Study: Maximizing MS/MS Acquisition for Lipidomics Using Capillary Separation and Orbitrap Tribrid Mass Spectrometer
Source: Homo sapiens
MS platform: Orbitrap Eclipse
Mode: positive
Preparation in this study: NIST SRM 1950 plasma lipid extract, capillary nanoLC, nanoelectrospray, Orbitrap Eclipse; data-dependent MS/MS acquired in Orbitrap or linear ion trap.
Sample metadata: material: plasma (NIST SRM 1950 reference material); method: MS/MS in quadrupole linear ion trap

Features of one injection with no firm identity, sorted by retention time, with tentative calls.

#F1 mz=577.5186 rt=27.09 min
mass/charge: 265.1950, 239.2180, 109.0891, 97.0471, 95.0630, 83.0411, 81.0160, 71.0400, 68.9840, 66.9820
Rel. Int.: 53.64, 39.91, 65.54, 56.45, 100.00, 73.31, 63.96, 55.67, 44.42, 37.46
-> Ion formula probably C37H69O4+. A better scan would help confirm this.

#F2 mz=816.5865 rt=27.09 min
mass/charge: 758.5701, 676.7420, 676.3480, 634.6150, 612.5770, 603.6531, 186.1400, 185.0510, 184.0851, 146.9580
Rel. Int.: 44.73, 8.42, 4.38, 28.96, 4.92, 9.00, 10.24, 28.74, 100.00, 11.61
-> A weak lead: PC O-38:5, C46H84NO7P, [M+Na]+. A better scan would help confirm this. Estimated probability 0.63.

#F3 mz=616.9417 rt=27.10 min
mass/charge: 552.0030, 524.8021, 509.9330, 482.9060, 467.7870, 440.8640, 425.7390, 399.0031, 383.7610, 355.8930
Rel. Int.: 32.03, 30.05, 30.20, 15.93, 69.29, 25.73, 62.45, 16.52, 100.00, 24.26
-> Reads as inorganic or metal-containing ion. Estimated probability 0.65.

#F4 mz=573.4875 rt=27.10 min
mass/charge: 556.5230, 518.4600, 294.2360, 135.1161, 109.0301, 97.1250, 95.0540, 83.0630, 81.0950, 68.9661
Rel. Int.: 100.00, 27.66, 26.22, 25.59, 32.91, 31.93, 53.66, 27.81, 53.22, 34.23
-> Not annotated.

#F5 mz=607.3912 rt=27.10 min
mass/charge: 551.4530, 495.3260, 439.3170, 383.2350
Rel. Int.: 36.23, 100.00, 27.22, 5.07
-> Ion formula probably C38H56O4P+. A better scan would help confirm this.

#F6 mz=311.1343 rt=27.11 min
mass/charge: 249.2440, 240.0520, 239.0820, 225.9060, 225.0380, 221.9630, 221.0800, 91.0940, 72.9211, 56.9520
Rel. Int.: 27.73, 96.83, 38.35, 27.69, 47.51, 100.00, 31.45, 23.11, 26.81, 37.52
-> Reads as siloxane background ion. A better scan would help confirm this. Estimated probability 0.93.

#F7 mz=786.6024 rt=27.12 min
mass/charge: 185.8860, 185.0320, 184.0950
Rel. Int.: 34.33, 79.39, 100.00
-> Ion formula probably C44H85NO8P+. A better scan would help confirm this.

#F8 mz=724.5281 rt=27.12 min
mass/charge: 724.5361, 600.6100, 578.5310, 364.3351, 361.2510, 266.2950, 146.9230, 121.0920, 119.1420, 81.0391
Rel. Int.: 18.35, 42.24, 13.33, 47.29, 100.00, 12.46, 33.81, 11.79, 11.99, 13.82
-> Ion formula probably C41H75NO7P+. A better scan would help confirm this.

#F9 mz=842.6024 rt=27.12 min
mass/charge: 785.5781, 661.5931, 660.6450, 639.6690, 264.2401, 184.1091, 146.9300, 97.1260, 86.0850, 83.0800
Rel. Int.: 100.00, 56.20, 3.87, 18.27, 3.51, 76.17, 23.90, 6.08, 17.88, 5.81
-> Ion C48H86NNaO7P+, likely [M+Na]+ of C48H86NO7P; structure open. Class: Glycerophospholipids. A better scan would help confirm this. Estimated probability 0.82.
Peak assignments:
785.5781: C46H83NaO6P+ (C2H3NO lost)

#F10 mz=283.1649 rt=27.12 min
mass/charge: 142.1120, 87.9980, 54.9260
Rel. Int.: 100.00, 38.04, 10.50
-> Ion formula probably C14H23N2O4+. A better scan would help confirm this. Much of the strong signal is not assigned to this ion.

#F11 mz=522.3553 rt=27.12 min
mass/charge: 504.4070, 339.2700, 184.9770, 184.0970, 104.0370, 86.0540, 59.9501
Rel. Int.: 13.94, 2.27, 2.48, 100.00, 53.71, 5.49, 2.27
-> Composition C26H53NO7P+; not identified further. Class: Glycerophospholipids. A better scan would help confirm this. Estimated probability 0.97.
Peak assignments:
184.0970: C9H14NO3+

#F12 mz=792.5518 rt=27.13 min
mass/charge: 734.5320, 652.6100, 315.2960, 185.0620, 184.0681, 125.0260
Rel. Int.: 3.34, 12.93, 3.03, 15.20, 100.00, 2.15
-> Ion formula probably C45H79NO8P+. Much of the strong signal is not assigned to this ion.

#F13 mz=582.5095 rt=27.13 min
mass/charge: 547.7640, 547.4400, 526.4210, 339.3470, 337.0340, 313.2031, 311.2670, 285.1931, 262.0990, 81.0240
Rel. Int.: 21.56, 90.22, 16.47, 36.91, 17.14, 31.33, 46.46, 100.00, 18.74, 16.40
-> Ion formula probably C35H68NO5+. A better scan would help confirm this.

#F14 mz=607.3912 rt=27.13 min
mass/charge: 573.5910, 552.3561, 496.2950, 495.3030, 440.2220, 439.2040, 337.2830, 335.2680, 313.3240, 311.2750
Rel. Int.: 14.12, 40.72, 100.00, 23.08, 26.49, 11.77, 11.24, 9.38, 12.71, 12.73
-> Ion formula probably C38H56O4P+. A better scan would help confirm this. Much of the strong signal is not assigned to this ion.

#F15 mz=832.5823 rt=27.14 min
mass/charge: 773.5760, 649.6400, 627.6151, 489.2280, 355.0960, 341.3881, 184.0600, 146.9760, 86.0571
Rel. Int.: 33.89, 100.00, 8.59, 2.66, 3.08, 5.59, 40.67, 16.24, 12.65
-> Composition C46H84NNaO8P+; not identified further. A better scan would help confirm this.

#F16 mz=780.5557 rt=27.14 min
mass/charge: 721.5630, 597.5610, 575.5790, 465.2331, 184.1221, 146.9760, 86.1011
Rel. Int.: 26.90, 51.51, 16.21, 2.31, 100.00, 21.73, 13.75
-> Ion formula probably C44H79NO8P+. A better scan would help confirm this. Much of the strong signal is not assigned to this ion.

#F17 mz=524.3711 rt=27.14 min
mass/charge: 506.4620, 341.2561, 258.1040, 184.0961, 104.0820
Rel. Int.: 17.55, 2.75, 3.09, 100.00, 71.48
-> Ion formula probably C26H55NO7P+. Estimated probability 0.66.
Peak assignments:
184.0961: C9H14NO3+

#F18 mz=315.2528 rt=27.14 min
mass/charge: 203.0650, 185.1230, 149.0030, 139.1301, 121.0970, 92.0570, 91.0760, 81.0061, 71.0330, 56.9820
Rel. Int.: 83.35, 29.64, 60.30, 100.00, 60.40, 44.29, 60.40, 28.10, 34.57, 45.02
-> Ion formula probably C18H35O4+. Much of the strong signal is not assigned to this ion.

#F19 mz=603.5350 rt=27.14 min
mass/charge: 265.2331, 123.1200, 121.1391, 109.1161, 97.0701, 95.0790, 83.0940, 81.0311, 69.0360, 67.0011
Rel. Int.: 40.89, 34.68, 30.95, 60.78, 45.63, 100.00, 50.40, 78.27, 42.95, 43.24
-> Ion formula probably C39H71O4+.

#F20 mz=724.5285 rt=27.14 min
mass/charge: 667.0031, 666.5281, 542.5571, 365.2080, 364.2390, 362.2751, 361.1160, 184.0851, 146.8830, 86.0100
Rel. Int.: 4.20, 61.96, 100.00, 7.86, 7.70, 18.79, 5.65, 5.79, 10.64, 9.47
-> Ion formula probably C41H75NO7P+. A better scan would help confirm this.

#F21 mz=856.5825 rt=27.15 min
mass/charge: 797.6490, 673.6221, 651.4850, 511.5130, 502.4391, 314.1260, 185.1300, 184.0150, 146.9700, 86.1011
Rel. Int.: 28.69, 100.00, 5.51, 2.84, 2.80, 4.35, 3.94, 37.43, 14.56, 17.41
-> Likely the lipid PC 40:6 (C48H84NO8P, [M+Na]+). Another ion of the same compound would help confirm this. Estimated probability 0.80.
Peak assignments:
651.4850: C40H69NaO3P+
673.6221: C46H82NaO+ (C2H2NO7P lost)

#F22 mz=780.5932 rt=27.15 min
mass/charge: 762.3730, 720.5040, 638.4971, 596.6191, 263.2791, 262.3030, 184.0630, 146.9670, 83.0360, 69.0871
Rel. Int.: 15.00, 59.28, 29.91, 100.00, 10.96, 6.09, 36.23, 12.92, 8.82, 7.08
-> Ion formula probably C45H83NO7P+. A better scan would help confirm this.

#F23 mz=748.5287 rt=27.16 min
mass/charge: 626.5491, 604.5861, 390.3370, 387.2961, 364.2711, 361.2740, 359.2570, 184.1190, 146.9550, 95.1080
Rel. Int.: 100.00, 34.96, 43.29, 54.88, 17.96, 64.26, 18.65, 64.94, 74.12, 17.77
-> Ion formula probably C43H75NO7P+.

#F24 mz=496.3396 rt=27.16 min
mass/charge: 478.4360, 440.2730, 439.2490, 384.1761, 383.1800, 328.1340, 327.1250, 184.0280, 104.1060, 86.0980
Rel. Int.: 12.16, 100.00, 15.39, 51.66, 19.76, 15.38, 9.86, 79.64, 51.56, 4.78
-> Ion formula probably C24H51NO7P+.

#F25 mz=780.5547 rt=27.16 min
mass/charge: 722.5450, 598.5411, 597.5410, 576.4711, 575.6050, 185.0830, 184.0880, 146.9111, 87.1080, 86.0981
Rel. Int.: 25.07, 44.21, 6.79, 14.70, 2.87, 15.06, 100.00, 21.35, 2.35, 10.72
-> Likely the lipid PC 36:5 (C44H79NO8P, [M]+). Estimated probability 0.74.
Peak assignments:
185.0830: C12H11NO+•
576.4711: C36H64O5+•
598.5411: C36H72NO5+ (C8H7O3P lost)
722.5450: C42H77NO6P+ (C2H2O2 lost)

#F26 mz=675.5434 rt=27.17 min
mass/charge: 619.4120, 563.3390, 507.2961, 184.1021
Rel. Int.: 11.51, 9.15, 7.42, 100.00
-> Ion formula probably C37H76N2O6P+. A better scan would help confirm this.

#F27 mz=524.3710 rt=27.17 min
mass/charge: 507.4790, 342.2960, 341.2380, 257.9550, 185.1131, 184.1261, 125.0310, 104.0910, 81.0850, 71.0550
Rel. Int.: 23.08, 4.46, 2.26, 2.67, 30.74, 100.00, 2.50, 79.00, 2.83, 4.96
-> Ion formula probably C26H55NO7P+. A better scan would help confirm this.

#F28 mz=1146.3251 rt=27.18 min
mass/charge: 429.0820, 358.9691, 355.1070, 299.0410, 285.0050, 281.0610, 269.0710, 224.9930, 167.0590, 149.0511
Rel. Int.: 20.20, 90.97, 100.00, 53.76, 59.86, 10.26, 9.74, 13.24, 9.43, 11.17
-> Reads as siloxane background ion. A better scan would help confirm this. Estimated probability 0.93.

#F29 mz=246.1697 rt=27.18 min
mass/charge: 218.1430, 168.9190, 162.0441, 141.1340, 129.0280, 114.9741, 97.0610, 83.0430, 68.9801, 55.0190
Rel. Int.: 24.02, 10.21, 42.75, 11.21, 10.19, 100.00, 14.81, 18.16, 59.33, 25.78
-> Ion formula probably C12H24NO4+. Much of the strong signal is not assigned to this ion.

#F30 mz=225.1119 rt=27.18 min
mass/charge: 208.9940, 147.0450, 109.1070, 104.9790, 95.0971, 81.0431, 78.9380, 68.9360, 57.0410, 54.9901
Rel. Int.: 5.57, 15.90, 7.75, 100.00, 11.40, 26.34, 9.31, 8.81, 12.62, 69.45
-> Composition C12H17O4+; not identified further. A better scan would help confirm this.

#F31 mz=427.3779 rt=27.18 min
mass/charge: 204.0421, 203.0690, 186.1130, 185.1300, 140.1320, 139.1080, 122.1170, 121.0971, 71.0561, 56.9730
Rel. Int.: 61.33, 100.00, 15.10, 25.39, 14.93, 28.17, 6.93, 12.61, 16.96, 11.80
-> Ion formula probably C26H51O4+.

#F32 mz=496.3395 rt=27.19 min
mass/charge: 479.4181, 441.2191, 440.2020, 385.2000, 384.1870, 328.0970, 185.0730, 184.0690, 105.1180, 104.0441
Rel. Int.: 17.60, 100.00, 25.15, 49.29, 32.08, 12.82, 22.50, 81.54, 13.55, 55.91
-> Ion formula probably C24H51NO7P+. Much of the strong signal is not assigned to this ion.

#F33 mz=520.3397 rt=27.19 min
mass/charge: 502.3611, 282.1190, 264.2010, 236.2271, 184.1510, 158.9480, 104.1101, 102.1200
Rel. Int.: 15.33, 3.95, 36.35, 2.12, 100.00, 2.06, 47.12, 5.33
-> Ion formula probably C26H51NO7P+. Much of the strong signal is not assigned to this ion.

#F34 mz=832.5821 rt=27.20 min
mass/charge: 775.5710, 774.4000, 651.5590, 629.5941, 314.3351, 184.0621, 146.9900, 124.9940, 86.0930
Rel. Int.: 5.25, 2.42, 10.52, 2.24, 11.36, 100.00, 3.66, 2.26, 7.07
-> Ion C46H84NNaO8P+, likely [M+Na]+ of C46H84NO8P; structure open. Class: Glycerophospholipids. A better scan would help confirm this. Estimated probability 0.88.
